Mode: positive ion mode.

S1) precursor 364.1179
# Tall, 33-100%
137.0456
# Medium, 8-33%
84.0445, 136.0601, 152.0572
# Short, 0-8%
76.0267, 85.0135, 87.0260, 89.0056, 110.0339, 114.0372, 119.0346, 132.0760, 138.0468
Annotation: Formula candidates: C13H22N3O7S+, score 0.10. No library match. Retention time: 0.7 min.

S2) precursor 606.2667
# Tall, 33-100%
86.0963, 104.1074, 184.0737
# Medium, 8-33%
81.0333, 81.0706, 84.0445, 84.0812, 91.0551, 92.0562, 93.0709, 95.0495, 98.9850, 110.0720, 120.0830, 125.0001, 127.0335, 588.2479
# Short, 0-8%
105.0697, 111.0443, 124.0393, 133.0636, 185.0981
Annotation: Small ions: 104.1074 C5H14NO+, 93.0709 C7H9+, 86.0963 C5H12N+, 84.0812 C5H10N+, 81.0706 C6H9+. Often a marker: 104.1074 (choline), 84.0812 (lysine or pipecolate immonium); isomers are possible. Formula: undetermined. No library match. Retention time: 2.5 min.

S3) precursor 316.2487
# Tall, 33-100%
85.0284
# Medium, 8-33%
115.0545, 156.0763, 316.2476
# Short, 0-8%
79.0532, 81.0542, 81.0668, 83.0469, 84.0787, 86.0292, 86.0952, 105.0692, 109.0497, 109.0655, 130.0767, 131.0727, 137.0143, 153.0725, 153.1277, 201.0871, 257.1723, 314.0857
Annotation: Tentative composition C17H34NO4+. Retention time: 2.9 min.
Assigned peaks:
79.0532 = C6H7+
85.0284 = C4H5O2+
86.0952 = C5H12N+
105.0692 = C8H9+
109.0655 = C7H9O+
115.0545 = C9H7+
257.1723 = C14H25O4+ (loss of C3H9N)
316.2476 = C17H34NO4+ (precursor)

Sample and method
Species: Mus musculus
MS platform: maXis
Preparation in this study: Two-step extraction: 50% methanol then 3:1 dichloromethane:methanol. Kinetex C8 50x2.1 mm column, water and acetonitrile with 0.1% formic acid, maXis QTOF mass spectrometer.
Sample metadata: health: uninfected control; material: heart tissue
Title: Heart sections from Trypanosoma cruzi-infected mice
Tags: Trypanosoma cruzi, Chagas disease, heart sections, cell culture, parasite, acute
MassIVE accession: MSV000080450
